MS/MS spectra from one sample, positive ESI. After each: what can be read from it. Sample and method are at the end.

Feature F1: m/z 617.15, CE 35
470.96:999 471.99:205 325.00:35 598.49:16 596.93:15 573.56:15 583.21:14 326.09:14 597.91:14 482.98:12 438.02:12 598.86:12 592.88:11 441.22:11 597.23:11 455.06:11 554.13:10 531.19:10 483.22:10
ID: Composition C27H30NaO15+; not identified further. Another ion of the same compound would help confirm this. Observed at 2063 s.

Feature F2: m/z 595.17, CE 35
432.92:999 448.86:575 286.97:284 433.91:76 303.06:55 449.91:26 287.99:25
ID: Composition C27H31O15+; not identified further. This scan alone may not settle the call. Observed at 2058 s.

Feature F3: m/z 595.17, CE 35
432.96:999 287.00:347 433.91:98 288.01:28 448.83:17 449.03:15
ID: Composition C27H31O15+; not identified further. This scan alone may not settle the call. Observed at 2052 s.

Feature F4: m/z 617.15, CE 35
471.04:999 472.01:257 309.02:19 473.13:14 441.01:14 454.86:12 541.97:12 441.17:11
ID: Composition C27H30NaO15+; not identified further. Another ion of the same compound would help confirm this. Observed at 2051 s.

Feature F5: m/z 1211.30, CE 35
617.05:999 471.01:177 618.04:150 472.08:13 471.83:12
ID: Composition C54H60NaO30+; not identified further. Another ion of the same compound would help confirm this. Observed at 2047 s.

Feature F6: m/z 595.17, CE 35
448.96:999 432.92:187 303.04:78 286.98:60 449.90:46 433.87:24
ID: Composition C27H31O15+; not identified further. This scan alone may not settle the call. Observed at 2064 s.

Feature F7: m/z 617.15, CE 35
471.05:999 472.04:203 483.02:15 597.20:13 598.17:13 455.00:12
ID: Composition C27H30NaO15+; not identified further. Another ion of the same compound would help confirm this. Observed at 2057 s.

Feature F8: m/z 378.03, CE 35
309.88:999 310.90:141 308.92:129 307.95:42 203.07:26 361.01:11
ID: Tentative composition C15H17Cl3N3O2+. The selected precursor is its M+2 isotope peak. Observed at 2067 s.

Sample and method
Organism listed for the study: Lotus japonicus
MS platform: LTQ-FT (Thermo Fisher Scientific)
Run details: ecotype: MG-20; tissue: leaf; organism: Lotus japonicus
Title: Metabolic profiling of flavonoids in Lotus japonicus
